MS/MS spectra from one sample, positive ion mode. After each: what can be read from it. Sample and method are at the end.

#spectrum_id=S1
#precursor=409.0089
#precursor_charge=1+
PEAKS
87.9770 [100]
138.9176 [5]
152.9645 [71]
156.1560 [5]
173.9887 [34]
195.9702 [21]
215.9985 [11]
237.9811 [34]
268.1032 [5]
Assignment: Reads as inorganic or metal-containing ion. Confidence 0.80. Retention 11.0 min.

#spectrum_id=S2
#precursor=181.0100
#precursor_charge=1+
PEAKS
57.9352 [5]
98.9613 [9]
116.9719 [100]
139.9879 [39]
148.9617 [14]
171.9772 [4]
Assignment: Reads as inorganic or metal-containing ion. Confidence 0.80. Retention 11.0 min.

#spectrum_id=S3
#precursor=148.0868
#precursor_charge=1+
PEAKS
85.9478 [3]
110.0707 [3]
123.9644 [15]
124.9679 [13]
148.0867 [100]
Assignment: The ion is C8H10N3+. A better scan would help confirm this. Retention 11.2 min.

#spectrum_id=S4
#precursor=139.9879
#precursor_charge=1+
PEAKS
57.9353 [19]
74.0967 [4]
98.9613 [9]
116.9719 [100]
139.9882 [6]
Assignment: Reads as inorganic or metal-containing ion. Confidence 0.80. Retention 11.4 min.

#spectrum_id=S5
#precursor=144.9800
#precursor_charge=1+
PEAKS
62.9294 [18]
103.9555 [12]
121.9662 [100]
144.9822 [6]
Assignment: Reads as inorganic or metal-containing ion. A better scan would help confirm this. Confidence 0.78. Retention 11.1 min.

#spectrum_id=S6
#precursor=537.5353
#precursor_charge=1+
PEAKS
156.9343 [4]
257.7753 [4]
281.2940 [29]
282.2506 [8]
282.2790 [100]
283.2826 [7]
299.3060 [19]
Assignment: Tentatively N-[2-(hexadecanoylamino)ethyl]hexadecanamide, CCCCCCCCCCCCCCCC(=O)NCCNC(=O)CCCCCCCCCCCCCCC or a related isomer (C34H68N2O2, [M+H]+). Class: Fatty Acyls. Confidence 0.68. Retention 11.0 min.
Structure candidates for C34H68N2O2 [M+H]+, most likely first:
N-[2-(hexadecanoylamino)ethyl]hexadecanamide, CCCCCCCCCCCCCCCC(=O)NCCNC(=O)CCCCCCCCCCCCCCC: 0.68
something else: 0.32

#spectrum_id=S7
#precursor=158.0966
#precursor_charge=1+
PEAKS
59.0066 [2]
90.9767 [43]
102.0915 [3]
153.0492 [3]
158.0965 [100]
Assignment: Reads as inorganic or metal-containing ion. A better scan would help confirm this. Confidence 0.78. Retention 11.0 min.

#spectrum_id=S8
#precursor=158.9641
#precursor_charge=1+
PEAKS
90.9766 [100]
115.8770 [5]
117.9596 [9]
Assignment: Reads as inorganic or metal-containing ion. A better scan would help confirm this. Confidence 0.78. Retention 11.2 min.

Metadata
Source: Mus musculus
Instrument: Q Exactive
Preparation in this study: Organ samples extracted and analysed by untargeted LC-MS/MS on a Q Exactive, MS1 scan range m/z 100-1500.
Material: lung
Sex: female
Study: ABX 3D Mouse Plates 22-28
